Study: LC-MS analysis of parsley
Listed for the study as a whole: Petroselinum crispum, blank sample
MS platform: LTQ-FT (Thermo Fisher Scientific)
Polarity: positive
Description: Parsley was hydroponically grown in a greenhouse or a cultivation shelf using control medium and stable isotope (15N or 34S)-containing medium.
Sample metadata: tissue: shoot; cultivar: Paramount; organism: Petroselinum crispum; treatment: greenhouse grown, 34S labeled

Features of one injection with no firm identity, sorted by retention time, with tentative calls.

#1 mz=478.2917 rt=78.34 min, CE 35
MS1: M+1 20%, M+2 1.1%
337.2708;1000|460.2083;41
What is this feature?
Ion formula C23H45NO7P+; adduct and structure open. This scan alone may not settle the call.

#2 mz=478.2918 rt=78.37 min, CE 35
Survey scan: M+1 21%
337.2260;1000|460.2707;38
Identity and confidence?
Likely the lipid LPE 18:2 (C23H44NO7P, [M+H]+). This scan alone may not settle the call.
Peaks: 337.2260 C19H31NO4+•

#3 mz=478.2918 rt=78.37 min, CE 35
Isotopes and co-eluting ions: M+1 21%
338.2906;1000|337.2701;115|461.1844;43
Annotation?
Ion formula C23H45NO7P+; adduct and structure open. This scan alone may not settle the call.

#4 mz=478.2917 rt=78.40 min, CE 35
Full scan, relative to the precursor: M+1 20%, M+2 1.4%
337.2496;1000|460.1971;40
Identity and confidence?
Ion formula C23H45NO7P+; adduct and structure open. This scan alone may not settle the call.
Peaks: 337.2496 C17H38O4P+

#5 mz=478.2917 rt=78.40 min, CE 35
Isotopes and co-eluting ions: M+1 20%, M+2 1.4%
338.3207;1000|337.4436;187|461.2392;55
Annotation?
Ion formula C23H45NO7P+; adduct and structure open. This scan alone may not settle the call.

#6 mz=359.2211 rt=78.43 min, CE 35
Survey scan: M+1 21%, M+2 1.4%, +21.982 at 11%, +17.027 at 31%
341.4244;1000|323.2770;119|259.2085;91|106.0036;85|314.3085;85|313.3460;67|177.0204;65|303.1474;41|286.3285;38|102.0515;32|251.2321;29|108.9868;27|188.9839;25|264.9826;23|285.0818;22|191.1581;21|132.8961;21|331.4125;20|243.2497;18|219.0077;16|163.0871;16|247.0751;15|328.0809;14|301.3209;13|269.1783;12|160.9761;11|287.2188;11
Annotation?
Ion formula C22H31O4+; adduct and structure open. This scan alone may not settle the call. Some main peaks are unassigned, so the spectrum may be mixed.

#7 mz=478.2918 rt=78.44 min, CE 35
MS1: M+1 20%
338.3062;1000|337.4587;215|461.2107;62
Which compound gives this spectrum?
Ion formula C23H45NO7P+; adduct and structure open. This scan alone may not settle the call.
Peaks: 338.3062 C21H40NO2+

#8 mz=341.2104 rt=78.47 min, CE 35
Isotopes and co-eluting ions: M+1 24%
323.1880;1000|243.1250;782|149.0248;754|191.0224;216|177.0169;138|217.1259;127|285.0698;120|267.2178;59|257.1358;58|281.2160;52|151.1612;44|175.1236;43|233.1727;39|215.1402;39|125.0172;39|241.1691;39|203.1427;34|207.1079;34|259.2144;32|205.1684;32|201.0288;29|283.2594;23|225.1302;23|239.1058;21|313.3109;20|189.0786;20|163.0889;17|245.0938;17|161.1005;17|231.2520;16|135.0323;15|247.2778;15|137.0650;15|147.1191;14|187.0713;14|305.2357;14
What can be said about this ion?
Ion formula C22H29O3+; adduct and structure open. This scan alone may not settle the call. Some main peaks are unassigned, so the spectrum may be mixed.
